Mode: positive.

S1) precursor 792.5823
87.045 [792] (C4H7O2+)
89.060 [671]
121.065 [384] (C8H9O+)
131.070 [467] (C6H11O3+)
133.086 [577]
135.080 [152] (C9H11O+)
147.080 [308] (C10H11O+)
149.096 [191] (C10H13O+)
161.096 [175] (C11H13O+)
163.112 [190] (C11H15O+)
175.097 [183] (C8H15O4+)
207.138 [137] (C13H19O2+)
233.190 [1000] (C16H25O+)
249.148 [140] (C15H21O3+)
269.174 [392] (C15H25O4+)
277.216 [674] (C18H29O2+)
321.242 [286] (C20H33O3+)
355.211 [282] (C19H31O6+)
What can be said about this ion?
Ion C42H82NO12+, likely [M+NH4]+ of C42H78O12; structure open. Confidence 0.81. It comes off at 5.9 min.

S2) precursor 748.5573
87.045 [484] (C4H7O2+)
89.060 [673]
121.065 [238] (C8H9O+)
131.070 [125] (C6H11O3+)
133.086 [262]
147.080 [265] (C10H11O+)
149.096 [262] (C10H13O+)
161.096 [210] (C11H13O+)
163.112 [182] (C11H15O+)
165.092 [135] (C10H13O2+)
205.122 [291] (C13H17O2+)
207.138 [126] (C13H19O2+)
225.149 [337] (C13H21O3+)
233.190 [385] (C16H25O+)
277.216 [1000] (C18H29O2+)
293.174 [151] (C17H25O4+)
311.184 [267]
317.249 [148] (C21H33O2+)
Which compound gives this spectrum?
Ion C40H78NO11+, likely [M+NH4]+ of C40H74O11; structure open. Confidence 0.85. It comes off at 6.0 min.

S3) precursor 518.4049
86.097 [34] (C5H12N+)
104.107 [837] (C5H14NO+)
132.102 [184] (C6H14NO2+)
518.405 [1000] (C28H56NO7+ (precursor))
Which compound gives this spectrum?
Tentatively LDGCC 18:0, CCCCCCCCCCCCCCCCCC(=O)OCC(O)COC(OCC[N+](C)(C)C)C(=O)[O-] or a related isomer (C28H55NO7, [M+H]+). Confidence 0.61. It comes off at 6.2 min.
Chance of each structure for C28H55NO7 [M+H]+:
0.61 LDGCC 18:0, CCCCCCCCCCCCCCCCCC(=O)OCC(O)COC(OCC[N+](C)(C)C)C(=O)[O-]
0.39 none of these

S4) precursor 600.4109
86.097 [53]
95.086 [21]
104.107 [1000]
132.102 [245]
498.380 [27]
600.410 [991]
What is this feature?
Tentative formulas, best first: C32H58NO9+ 0.81. Low-mass fragments fit 104.107 C5H14NO+, 86.097 C5H12N+. It comes off at 5.9 min.

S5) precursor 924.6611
87.045 [1000] (C4H7O2+)
89.060 [613] (C4H9O2+)
117.091 [177] (C6H13O2+)
121.065 [327] (C8H9O+)
131.070 [305] (C6H11O3+)
133.086 [421] (C6H13O3+)
135.081 [118] (C9H11O+)
147.080 [397] (C10H11O+)
149.096 [243] (C10H13O+)
163.112 [104] (C11H15O+)
165.091 [189] (C10H13O2+)
175.097 [212] (C8H15O4+)
177.113 [91] (C8H17O4+)
177.128 [91] (C12H17O+)
193.122 [135] (C12H17O2+)
233.190 [729] (C16H25O+)
259.206 [116] (C18H27O+)
277.216 [939] (C18H29O2+)
Annotation?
Best ion formula, uncertain: C48H94NO15+. Confidence 0.51. It comes off at 5.9 min.

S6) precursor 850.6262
87.045 [645] (C4H7O2+)
89.060 [563]
117.091 [124] (C6H13O2+)
121.065 [351] (C8H9O+)
131.070 [319] (C6H11O3+)
133.086 [498]
135.080 [142] (C9H11O+)
147.080 [313] (C10H11O+)
149.096 [197] (C10H13O+)
161.096 [129] (C11H13O+)
163.112 [192] (C11H15O+)
175.097 [177] (C8H15O4+)
205.123 [139] (C13H17O2+)
233.190 [1000] (C16H25O+)
269.175 [269] (C15H25O4+)
277.216 [693] (C18H29O2+)
321.242 [176] (C20H33O3+)
355.212 [173] (C19H31O6+)
Best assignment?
Ion C45H88NO13+, likely [M+NH4]+ of C45H84O13; structure open. Class: Phenol ethers. Confidence 0.89. It comes off at 6.0 min.

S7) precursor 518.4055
86.097 [36]
104.107 [1000] (C5H14NO+)
132.102 [218] (C6H14NO2+)
518.405 [941] (C28H56NO7+ (precursor))
Which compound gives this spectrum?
Tentatively LDGCC 18:0, CCCCCCCCCCCCCCCCCC(=O)OCC(O)COC(OCC[N+](C)(C)C)C(=O)[O-] or a related isomer (C28H55NO7, [M+H]+). Confidence 0.61. It comes off at 6.3 min.
Chance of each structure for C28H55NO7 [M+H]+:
0.61 LDGCC 18:0, CCCCCCCCCCCCCCCCCC(=O)OCC(O)COC(OCC[N+](C)(C)C)C(=O)[O-]
0.39 none of these

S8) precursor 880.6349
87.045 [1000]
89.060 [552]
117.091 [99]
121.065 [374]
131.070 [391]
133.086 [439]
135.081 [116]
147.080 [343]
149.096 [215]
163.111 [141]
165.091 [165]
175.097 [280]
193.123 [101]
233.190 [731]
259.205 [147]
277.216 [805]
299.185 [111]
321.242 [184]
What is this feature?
Low-mass fragments fit 89.060 C4H9O2+, 87.045 C4H7O2+. It comes off at 5.9 min.

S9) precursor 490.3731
86.097 [27]
95.086 [20]
104.107 [950] (C5H14NO+)
132.102 [188] (C6H14NO2+)
490.374 [1000] (C26H52NO7+ (precursor))
Which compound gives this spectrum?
Likely LDGCC 16:0, CCCCCCCCCCCCCCCC(=O)OCC(O)COC(OCC[N+](C)(C)C)C(=O)[O-] or a close isomer (C26H51NO7, [M+H]+). Confidence 0.84. It comes off at 6.2 min.
Chance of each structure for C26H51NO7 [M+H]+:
0.84 LDGCC 16:0, CCCCCCCCCCCCCCCC(=O)OCC(O)COC(OCC[N+](C)(C)C)C(=O)[O-]
0.16 none of these

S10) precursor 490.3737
86.097 [43] (C5H12N+)
104.107 [1000] (C5H14NO+)
132.102 [210] (C6H14NO2+)
490.374 [999] (C26H52NO7+ (precursor))
What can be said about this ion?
Likely LDGCC 16:0, CCCCCCCCCCCCCCCC(=O)OCC(O)COC(OCC[N+](C)(C)C)C(=O)[O-] or a close isomer (C26H51NO7, [M+H]+). Confidence 0.84. It comes off at 6.1 min.
Chance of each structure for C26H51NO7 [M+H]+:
0.84 LDGCC 16:0, CCCCCCCCCCCCCCCC(=O)OCC(O)COC(OCC[N+](C)(C)C)C(=O)[O-]
0.16 none of these

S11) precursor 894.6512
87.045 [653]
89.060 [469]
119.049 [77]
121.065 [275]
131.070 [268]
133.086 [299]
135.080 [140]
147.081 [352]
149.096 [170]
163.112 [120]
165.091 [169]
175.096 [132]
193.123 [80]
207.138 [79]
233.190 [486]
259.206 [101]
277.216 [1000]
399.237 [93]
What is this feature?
Low-mass fragments fit 121.065 C8H9O+, 89.060 C4H9O2+, 87.045 C4H7O2+. It comes off at 6.0 min.

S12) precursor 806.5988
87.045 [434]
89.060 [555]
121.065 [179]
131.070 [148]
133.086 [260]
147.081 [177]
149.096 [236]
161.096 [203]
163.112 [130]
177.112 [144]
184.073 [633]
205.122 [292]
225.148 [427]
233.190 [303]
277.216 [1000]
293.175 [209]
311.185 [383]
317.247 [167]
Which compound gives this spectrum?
Low-mass fragments fit 89.060 C4H9O2+, 87.045 C4H7O2+. It comes off at 6.1 min.

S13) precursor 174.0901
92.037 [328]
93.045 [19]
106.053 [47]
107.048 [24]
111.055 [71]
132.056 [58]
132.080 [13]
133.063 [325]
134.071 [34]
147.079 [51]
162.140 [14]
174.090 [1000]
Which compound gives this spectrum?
Losses from the precursor: HCN to 147.079. Low-mass fragments fit 134.071 C7H8N3+, 132.056 C7H6N3+. It comes off at 6.1 min.

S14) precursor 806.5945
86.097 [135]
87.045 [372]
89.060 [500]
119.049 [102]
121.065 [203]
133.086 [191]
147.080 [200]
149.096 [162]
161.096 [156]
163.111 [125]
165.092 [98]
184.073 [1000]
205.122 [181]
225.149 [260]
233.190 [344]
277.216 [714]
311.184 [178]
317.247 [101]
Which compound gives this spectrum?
Low-mass fragments fit 121.065 C8H9O+, 89.060 C4H9O2+, 87.045 C4H7O2+, 86.097 C5H12N+. It comes off at 6.0 min.

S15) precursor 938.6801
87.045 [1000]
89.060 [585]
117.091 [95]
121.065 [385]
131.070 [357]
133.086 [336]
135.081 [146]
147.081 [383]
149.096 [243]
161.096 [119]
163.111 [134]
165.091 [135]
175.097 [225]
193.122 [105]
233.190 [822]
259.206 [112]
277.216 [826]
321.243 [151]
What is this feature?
Low-mass fragments fit 121.065 C8H9O+, 117.091 C6H13O2+, 89.060 C4H9O2+, 87.045 C4H7O2+. It comes off at 6.0 min.

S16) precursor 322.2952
83.086 [45] (C6H11+)
85.102 [390] (C6H13+)
89.060 [869]
97.102 [27]
99.117 [34]
107.071 [57] (C4H11O3+)
133.086 [285]
151.096 [1000] (C6H15O4+ (loss of C11H25N))
185.153 [22]
305.268 [389] (C17H37O4+ (loss of NH3))
What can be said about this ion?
Tentatively 2-[2-(2-undecoxyethoxy)ethoxy]ethanol, CCCCCCCCCCCOCCOCCOCCO or a related isomer (C17H36O4, [M+NH4]+). Class: Organooxygen compounds. Confidence 0.69. It comes off at 6.0 min.
Chance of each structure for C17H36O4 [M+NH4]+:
0.69 2-[2-(2-undecoxyethoxy)ethoxy]ethanol, CCCCCCCCCCCOCCOCCOCCO
0.07 2-[2-[2-(9-methyldecoxy)ethoxy]ethoxy]ethanol, CC(C)CCCCCCCCOCCOCCOCCO
0.24 none of these

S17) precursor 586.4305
81.070 [255] (C6H9+)
85.065 [155] (C5H9O+)
85.102 [73] (C6H13+)
95.050 [70] (C6H7O+)
95.086 [1000] (C7H11+)
109.101 [168] (C8H13+)
113.060 [147] (C6H9O2+)
123.117 [82] (C9H15+)
131.071 [88] (C6H11O3+)
141.091 [73] (C8H13O2+)
159.102 [136] (C8H15O3+)
327.180 [724] (C17H27O6+)
341.196 [109] (C18H29O6+)
397.295 [130] (C23H41O5+ (loss of C9H19NO3))
411.310 [569] (C24H43O5+ (loss of C8H17NO3))
425.326 [119] (C25H45O5+ (loss of C7H15NO3))
439.341 [947] (C26H47O5+ (loss of C6H13NO3))
453.355 [61]
Best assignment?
Best ion formula, uncertain: C32H60NO8+. It comes off at 6.2 min.

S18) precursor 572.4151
81.070 [89] (C6H9+)
83.086 [31]
85.065 [188] (C5H9O+)
85.102 [36]
95.049 [72] (C6H7O+)
95.086 [137] (C7H11+)
97.102 [35]
109.101 [56] (C8H13+)
113.060 [129] (C6H9O2+)
131.071 [70] (C6H11O3+)
247.206 [105] (C17H27O+)
299.149 [459] (C15H23O6+)
313.164 [33]
313.272 [40]
397.295 [34]
411.310 [35]
425.326 [1000] (C25H45O5+ (loss of C6H13NO3))
439.340 [85]
What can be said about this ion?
Best ion formula, uncertain: C31H58NO8+. It comes off at 6.2 min.

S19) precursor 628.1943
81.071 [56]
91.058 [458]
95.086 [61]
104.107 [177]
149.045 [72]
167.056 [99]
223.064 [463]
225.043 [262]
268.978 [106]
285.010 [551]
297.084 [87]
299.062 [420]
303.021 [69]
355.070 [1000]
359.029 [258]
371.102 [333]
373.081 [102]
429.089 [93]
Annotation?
Reads as siloxane background ion. Confidence 0.95. It comes off at 6.2 min.

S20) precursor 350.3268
85.102 [529] (C6H13+)
89.060 [697]
99.117 [42] (C7H15+)
107.071 [26]
133.086 [177]
151.097 [1000] (C6H15O4+ (loss of C13H29N))
185.154 [78] (C11H21O2+ (loss of C8H23NO2))
259.241 [21]
304.262 [29]
333.301 [265] (C19H41O4+ (loss of NH3))
Annotation?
Tentatively 2-[2-(2-tridecoxyethoxy)ethoxy]ethanol, CCCCCCCCCCCCCOCCOCCOCCO or a related isomer (C19H40O4, [M+NH4]+). Class: Organooxygen compounds. Confidence 0.57. It comes off at 6.2 min.
Chance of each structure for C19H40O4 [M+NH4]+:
0.57 2-[2-(2-tridecoxyethoxy)ethoxy]ethanol, CCCCCCCCCCCCCOCCOCCOCCO
0.43 none of these

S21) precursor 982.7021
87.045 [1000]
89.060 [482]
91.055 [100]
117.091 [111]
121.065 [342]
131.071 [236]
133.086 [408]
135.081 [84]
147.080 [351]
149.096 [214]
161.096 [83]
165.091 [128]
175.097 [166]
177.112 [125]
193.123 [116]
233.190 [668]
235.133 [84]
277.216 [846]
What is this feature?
Low-mass fragments fit 131.071 C6H11O3+, 117.091 C6H13O2+, 91.055 C7H7+, 89.060 C4H9O2+, 87.045 C4H7O2+. It comes off at 6.0 min.

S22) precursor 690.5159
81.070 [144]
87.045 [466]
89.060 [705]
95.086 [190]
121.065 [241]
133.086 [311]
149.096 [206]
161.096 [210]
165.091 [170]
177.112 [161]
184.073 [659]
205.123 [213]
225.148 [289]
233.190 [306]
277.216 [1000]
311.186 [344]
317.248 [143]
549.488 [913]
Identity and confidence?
Tentative formulas, best first: C37H72NO10+ 0.77. Assuming C37H72NO10+: fragments: 549.488 C35H65O4+, 317.248 C21H33O2+, 311.186 C17H27O5+, 277.216 C18H29O2+, 233.190 C16H25O+, 205.123 C13H17O2+, 165.091 C10H13O2+, 161.096 C11H13O+, 149.096 C10H13O+, 121.065 C8H9O+, 95.086 C7H11+, 87.045 C4H7O2+, 81.070 C6H9+. It comes off at 5.9 min.

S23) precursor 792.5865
87.045 [646] (C4H7O2+)
89.060 [640]
121.065 [402] (C8H9O+)
131.070 [361] (C6H11O3+)
133.086 [541]
135.081 [160] (C9H11O+)
147.081 [332] (C10H11O+)
149.096 [227] (C10H13O+)
161.096 [178] (C11H13O+)
163.112 [215] (C11H15O+)
175.097 [163] (C8H15O4+)
184.074 [137] (C9H12O4+•)
233.190 [1000] (C16H25O+)
249.149 [128] (C15H21O3+)
269.175 [254] (C15H25O4+)
277.216 [536] (C18H29O2+)
321.242 [238] (C20H33O3+)
355.210 [226]
Identity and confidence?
Ion C42H82NO12+, likely [M+NH4]+ of C42H78O12; structure open. Confidence 0.80. It comes off at 6.0 min.

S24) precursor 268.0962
95.086 [25]
96.089 [16]
184.112 [45] (C13H14N+ (loss of C3O3))
212.107 [118] (C14H14NO+ (loss of C2O2))
268.097 [1000] (C16H14NO3+ (precursor))
Which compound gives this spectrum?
The ion is C16H14NO3+. Confidence 0.92. It comes off at 6.1 min.
Chance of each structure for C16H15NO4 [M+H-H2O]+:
0.30 Coumarin 343, O=C(O)c1cc2cc3c4c(c2oc1=O)CCCN4CCC3
0.70 none of these

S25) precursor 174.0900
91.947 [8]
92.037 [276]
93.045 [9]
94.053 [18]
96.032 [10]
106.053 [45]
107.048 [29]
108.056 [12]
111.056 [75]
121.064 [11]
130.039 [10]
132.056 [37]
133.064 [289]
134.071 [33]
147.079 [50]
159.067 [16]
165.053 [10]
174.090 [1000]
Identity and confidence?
Losses from the precursor: HCN to 147.079. Low-mass fragments fit 134.071 C7H8N3+, 132.056 C7H6N3+. It comes off at 6.2 min.

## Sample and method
MS platform: Q Exactive
Run type: pooled QC
Method: positive mode
Title: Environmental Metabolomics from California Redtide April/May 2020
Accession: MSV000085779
